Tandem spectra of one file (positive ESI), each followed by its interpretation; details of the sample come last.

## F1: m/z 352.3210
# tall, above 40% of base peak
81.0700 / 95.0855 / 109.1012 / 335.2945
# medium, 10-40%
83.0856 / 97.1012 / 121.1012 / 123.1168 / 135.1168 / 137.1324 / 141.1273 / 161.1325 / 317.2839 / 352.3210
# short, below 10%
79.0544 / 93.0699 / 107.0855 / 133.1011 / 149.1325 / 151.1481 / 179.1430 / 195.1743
Tentatively the lipid FA 22:3 (C22H38O2, [M+NH4]+). Confidence 0.55. Observed at 661 s.
Assigned peaks: 79.0544 = C6H7+ | 81.0700 = C6H9+ | 83.0856 = C6H11+ | 93.0699 = C7H9+ | 95.0855 = C7H11+ | 97.1012 = C7H13+ | 107.0855 = C8H11+ | 109.1012 = C8H13+ | 121.1012 = C9H13+ | 123.1168 = C9H15+ | 133.1011 = C10H13+ | 135.1168 = C10H15+ | 137.1324 = C10H17+ | 141.1273 = C9H17O+ | 149.1325 = C11H17+ | 151.1481 = C11H19+ | 161.1325 = C12H17+ | 179.1430 = C12H19O+ | 195.1743 = C13H23O+ | 317.2839 = C22H37O+ (H2O + NH3 lost) | 335.2945 = C22H39O2+ (NH3 lost) | 352.3210 = precursor

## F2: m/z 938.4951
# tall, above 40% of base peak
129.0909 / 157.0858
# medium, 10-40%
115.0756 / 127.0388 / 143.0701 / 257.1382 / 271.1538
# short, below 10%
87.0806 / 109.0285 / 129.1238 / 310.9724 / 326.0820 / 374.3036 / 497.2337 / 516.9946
Small ions: 157.0858 C8H13O3+, 143.0701 C7H11O3+, 129.0909 C7H13O2+, 127.0388 C6H7O3+, 115.0756 C6H11O2+, 109.0285 C6H5O2+, 87.0806 C5H11O+. Observed at 661 s.

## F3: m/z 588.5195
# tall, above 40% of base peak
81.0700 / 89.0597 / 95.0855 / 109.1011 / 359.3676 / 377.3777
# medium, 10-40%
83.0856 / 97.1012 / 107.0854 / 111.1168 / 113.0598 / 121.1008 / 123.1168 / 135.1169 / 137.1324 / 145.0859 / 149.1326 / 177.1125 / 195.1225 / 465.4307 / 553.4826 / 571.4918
C34H70NO6+; most likely C34H66O6 as [M+NH4]+. No structure assigned. Confidence 0.87. Observed at 662 s.
Assigned peaks: 81.0700 = C6H9+ | 83.0856 = C6H11+ | 95.0855 = C7H11+ | 97.1012 = C7H13+ | 107.0854 = C8H11+ | 109.1011 = C8H13+ | 111.1168 = C8H15+ | 113.0598 = C6H9O2+ | 121.1008 = C9H13+ | 123.1168 = C9H15+ | 135.1169 = C10H15+ | 137.1324 = C10H17+ | 145.0859 = C7H13O3+ | 149.1326 = C11H17+ | 195.1225 = C8H19O5+ | 553.4826 = C34H65O5+ (H2O + NH3 lost) | 571.4918 = C34H67O6+ (NH3 lost)

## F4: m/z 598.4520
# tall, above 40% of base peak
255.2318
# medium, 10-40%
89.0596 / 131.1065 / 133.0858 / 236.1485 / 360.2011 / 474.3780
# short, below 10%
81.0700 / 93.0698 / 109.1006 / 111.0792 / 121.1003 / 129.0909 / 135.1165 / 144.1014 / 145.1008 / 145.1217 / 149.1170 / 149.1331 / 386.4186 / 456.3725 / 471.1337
Tentative composition C30H64NO10+. A better scan would help confirm this. Confidence 0.84. Observed at 664 s.
Assigned peaks: 81.0700 = C6H9+ | 89.0596 = C4H9O2+ | 93.0698 = C7H9+ | 109.1006 = C8H13+ | 121.1003 = C9H13+ | 129.0909 = C7H13O2+ | 131.1065 = C7H15O2+ | 133.0858 = C6H13O3+ | 135.1165 = C10H15+ | 145.1008 = C11H13+ | 145.1217 = C8H17O2+ | 149.1170 = C7H17O3+ | 149.1331 = C11H17+ | 236.1485 = C10H22NO5+ | 255.2318 = C16H31O2+

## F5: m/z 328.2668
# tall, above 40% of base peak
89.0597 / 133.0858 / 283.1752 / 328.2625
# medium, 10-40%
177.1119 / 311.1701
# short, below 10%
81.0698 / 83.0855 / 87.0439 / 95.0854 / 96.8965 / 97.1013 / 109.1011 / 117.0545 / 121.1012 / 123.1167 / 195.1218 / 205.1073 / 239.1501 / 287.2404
Small ions: 95.0854 C7H11+, 89.0597 C4H9O2+, 81.0698 C6H9+. Possible markers: 89.0597 (polyethylene glycol unit). Observed at 664 s.

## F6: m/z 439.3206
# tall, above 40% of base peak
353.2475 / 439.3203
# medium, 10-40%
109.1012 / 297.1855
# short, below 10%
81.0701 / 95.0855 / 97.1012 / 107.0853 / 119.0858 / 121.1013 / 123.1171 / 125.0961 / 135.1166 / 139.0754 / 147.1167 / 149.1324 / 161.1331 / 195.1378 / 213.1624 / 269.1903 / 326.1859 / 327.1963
Tentative composition C29H43O3+. Confidence 0.65. Observed at 671 s.
Assigned peaks: 81.0701 = C6H9+ | 95.0855 = C7H11+ | 107.0853 = C8H11+ | 109.1012 = C8H13+ | 119.0858 = C9H11+ | 121.1013 = C9H13+ | 123.1171 = C9H15+ | 125.0961 = C8H13O+ | 149.1324 = C11H17+ | 195.1378 = C12H19O2+ | 297.1855 = C20H25O2+ | 327.1963 = C21H27O3+ | 353.2475 = C24H33O2+ (C5H10O lost) | 439.3203 = precursor

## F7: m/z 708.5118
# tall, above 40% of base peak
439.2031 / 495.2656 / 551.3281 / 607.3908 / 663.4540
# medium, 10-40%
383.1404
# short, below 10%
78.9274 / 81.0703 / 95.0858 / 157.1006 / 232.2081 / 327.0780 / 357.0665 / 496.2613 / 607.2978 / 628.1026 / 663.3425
Tentative formulas, best first: C44H71NO4P+, score 0.19. Losses from the precursor: C2H7N to 663.4540. Observed at 674 s.

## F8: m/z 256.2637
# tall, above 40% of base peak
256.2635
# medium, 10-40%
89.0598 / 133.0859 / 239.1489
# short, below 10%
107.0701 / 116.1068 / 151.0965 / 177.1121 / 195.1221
The ion is C16H34NO+. A better scan would help confirm this. Observed at 677 s.

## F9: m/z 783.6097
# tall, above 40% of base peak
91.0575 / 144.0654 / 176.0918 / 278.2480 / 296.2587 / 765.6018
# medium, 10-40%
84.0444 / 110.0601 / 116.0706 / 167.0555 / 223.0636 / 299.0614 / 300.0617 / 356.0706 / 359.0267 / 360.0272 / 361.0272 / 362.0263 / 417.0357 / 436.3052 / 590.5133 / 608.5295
Small ions: 144.0654 C6H10NO3+, 116.0706 C5H10NO2+, 110.0601 C6H8NO+, 84.0444 C4H6NO+. Possible markers: 84.0444 (glutamate or glutamine fragment). Observed at 677 s.

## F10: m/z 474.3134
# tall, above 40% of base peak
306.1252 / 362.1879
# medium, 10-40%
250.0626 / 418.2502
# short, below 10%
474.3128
Tentative composition C28H45NO3P+. Confidence 0.72. Observed at 677 s.
Possible structures for C28H44NO3P [M+H]+ (probability): CC(C)(C)c1ccc(OP(N)(=O)Oc2ccc(C(C)(C)C)cc2C(C)(C)C)c(C(C)(C)C)c1 (in silico), p=18% | none of these, p=82%
Assigned peaks: 250.0626 = C12H13NO3P+ | 306.1252 = C16H21NO3P+ | 362.1879 = C20H29NO3P+ | 418.2502 = C24H37NO3P+ (C4H8 lost) | 474.3128 = precursor

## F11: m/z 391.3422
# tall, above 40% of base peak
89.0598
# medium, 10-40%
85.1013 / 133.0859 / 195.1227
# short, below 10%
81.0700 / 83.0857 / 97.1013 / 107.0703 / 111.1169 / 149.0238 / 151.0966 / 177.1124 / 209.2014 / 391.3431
[M+H]+ of C22H46O5; probably 2-[2-[2-(2-tetradecoxyethoxy)ethoxy]ethoxy]ethanol, CCCCCCCCCCCCCCOCCOCCOCCOCCO or a near isomer. Likely class: Organooxygen compounds. Confidence 0.71. Observed at 682 s.
Possible structures for C22H46O5 [M+H]+ (probability): 2-[2-[2-(2-tetradecoxyethoxy)ethoxy]ethoxy]ethanol, CCCCCCCCCCCCCCOCCOCCOCCOCCO, p=71% | none of these, p=29%
Assigned peaks: 85.1013 = C6H13+ | 107.0703 = C4H11O3+ | 151.0966 = C6H15O4+ | 195.1227 = C8H19O5+ | 391.3431 = precursor

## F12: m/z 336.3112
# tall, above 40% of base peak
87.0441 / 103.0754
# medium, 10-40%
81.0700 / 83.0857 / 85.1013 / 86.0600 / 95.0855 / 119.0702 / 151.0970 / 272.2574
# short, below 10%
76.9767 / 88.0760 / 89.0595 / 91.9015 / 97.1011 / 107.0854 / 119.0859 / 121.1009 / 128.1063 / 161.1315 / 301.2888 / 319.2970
Tentative composition C18H42NO4+. Confidence 0.55. Observed at 685 s.
Assigned peaks: 81.0700 = C6H9+ | 83.0857 = C6H11+ | 85.1013 = C6H13+ | 87.0441 = C4H7O2+ | 95.0855 = C7H11+ | 97.1011 = C7H13+ | 103.0754 = C5H11O2+ | 107.0854 = C8H11+ | 119.0702 = C5H11O3+ | 119.0859 = C9H11+ | 121.1009 = C9H13+ | 151.0970 = C6H15O4+ | 161.1315 = C12H17+ | 272.2574 = C16H34NO2+ (C2H8O2 lost)

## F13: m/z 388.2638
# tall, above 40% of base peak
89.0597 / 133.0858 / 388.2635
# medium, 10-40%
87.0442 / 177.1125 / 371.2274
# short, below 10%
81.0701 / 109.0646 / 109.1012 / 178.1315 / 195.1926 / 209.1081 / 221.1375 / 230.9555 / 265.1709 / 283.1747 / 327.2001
Small ions: 133.0858 C6H13O3+, 109.0646 C7H9O+, 89.0597 C4H9O2+, 87.0442 C4H7O2+. Possible markers: 133.0858 (polyethylene glycol unit), 89.0597 (polyethylene glycol unit). Observed at 686 s.

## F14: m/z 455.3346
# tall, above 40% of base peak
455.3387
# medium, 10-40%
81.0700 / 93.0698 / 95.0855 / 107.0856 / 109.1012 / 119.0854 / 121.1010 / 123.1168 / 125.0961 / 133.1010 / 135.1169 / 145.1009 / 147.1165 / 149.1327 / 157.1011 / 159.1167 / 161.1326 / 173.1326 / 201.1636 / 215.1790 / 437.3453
Tentative formulas, best first: C30H47OS+, score 0.11. Small ions: 173.1326 C13H17+, 161.1326 C12H17+, 159.1167 C12H15+, 157.1011 C12H13+, 149.1327 C11H17+, 147.1165 C11H15+, 145.1009 C11H13+, 135.1169 C10H15+, 133.1010 C10H13+, 125.0961 C8H13O+, 123.1168 C9H15+, 121.1010 C9H13+, 119.0854 C9H11+, 109.1012 C8H13+, 107.0856 C8H11+, 95.0855 C7H11+, 93.0698 C7H9+, 81.0700 C6H9+. Observed at 689 s.

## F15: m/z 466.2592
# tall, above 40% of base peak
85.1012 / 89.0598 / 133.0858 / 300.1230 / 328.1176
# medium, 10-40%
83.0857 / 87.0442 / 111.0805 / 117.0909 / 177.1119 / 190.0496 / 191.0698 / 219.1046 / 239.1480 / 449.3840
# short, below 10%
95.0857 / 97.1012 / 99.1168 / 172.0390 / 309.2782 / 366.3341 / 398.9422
Tentative composition C28H36NO5+. Confidence 0.51. Observed at 691 s.
Assigned peaks: 83.0857 = C6H11+ | 85.1012 = C6H13+ | 87.0442 = C4H7O2+ | 95.0857 = C7H11+ | 97.1012 = C7H13+ | 99.1168 = C7H15+ | 111.0805 = C7H11O+ | 117.0909 = C6H13O2+ | 172.0390 = C10H6NO2+ | 190.0496 = C10H8NO3+ | 191.0698 = C11H11O3+ | 219.1046 = C16H13N+• | 300.1230 = C17H18NO4+ | 328.1176 = C18H18NO5+

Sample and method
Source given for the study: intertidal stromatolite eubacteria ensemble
Mass spectrometer: Q Exactive
Preparation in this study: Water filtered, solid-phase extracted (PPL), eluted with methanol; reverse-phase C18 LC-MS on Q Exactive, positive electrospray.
Sample: method: C18 reverse phase, positive ESI, Q Exactive; setting: stromatolite barrage pool; site: S1; material: pool water (dissolved organic matter)
Study: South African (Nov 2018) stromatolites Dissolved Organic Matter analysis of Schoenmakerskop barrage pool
